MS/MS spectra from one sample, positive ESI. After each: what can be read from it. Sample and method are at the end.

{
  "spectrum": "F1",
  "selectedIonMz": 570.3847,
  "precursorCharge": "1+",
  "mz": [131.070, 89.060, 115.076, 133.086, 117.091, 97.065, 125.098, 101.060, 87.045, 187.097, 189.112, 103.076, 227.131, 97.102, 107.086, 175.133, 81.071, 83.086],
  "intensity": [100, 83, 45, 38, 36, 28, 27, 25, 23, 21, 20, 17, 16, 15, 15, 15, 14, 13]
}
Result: Best ion formula, uncertain: C27H56NO11+. Confidence 0.64. Elutes at 265 s.
Fragment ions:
- 81.071: C6H9+
- 83.086: C6H11+
- 87.045: C4H7O2+
- 89.060: C4H9O2+
- 97.065: C6H9O+
- 97.102: C7H13+
- 101.060: C5H9O2+
- 103.076: C5H11O2+
- 107.086: C8H11+
- 115.076: C6H11O2+
- 117.091: C6H13O2+
- 131.070: C6H11O3+
- 175.133: C9H19O3+
- 187.097: C9H15O4+
- 189.112: C9H17O4+
- 227.131: C15H17NO+•

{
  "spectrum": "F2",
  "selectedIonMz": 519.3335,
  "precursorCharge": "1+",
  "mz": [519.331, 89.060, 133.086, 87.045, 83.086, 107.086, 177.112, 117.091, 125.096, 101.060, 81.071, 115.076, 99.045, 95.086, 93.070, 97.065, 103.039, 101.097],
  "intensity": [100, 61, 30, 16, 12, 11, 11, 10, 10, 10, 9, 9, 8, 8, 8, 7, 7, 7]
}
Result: Best ion formula, uncertain: C30H47O7+. This scan alone may not settle the call. Confidence 0.69. Elutes at 265 s.
Fragment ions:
- 81.071: C6H9+
- 83.086: C6H11+
- 87.045: C4H7O2+
- 93.070: C7H9+
- 95.086: C7H11+
- 97.065: C6H9O+
- 99.045: C5H7O2+
- 101.060: C5H9O2+
- 101.097: C6H13O+
- 103.039: C4H7O3+
- 107.086: C8H11+
- 115.076: C6H11O2+
- 117.091: C6H13O2+
- 125.096: C8H13O+
- 519.331: precursor
Ranked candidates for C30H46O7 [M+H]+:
- Cucurbitacin F, CC(C)(O)C=CC(=O)C(C)(O)C1C(O)CC2(C)C3CC=C4C(CC(O)C(O)C4(C)C)C3(C)C(=O)CC12C, p=0.17
- Saponaceolide A, C=C1CCC(CCC2CCC3(OC2)OC2(O)CCC3(C)OC2(C)C)C(C)(C)C1CC=C1C(=O)OCC1O, p=0.03
- something else, p=0.80

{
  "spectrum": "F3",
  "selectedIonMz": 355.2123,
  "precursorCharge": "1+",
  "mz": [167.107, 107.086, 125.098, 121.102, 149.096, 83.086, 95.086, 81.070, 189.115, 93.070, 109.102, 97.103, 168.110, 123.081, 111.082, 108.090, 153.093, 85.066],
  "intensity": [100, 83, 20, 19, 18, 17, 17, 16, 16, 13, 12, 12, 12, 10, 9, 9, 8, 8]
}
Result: C19H31O6+; most likely C19H30O6 as [M+H]+. No structure assigned. Confidence 0.87. Elutes at 265 s.
Fragment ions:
- 81.070: C6H9+
- 83.086: C6H11+
- 93.070: C7H9+
- 95.086: C7H11+
- 107.086: C8H11+
- 109.102: C8H13+
- 121.102: C9H13+
- 123.081: C8H11O+
- 149.096: C10H13O+
- 167.107: C10H15O2+

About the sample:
Listed for the study as a whole: Homo sapiens, environmental samples
MS platform: Orbitrap (Q-Exactive)
Study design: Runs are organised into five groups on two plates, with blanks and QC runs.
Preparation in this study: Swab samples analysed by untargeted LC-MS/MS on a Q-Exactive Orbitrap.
Sample: material: swab
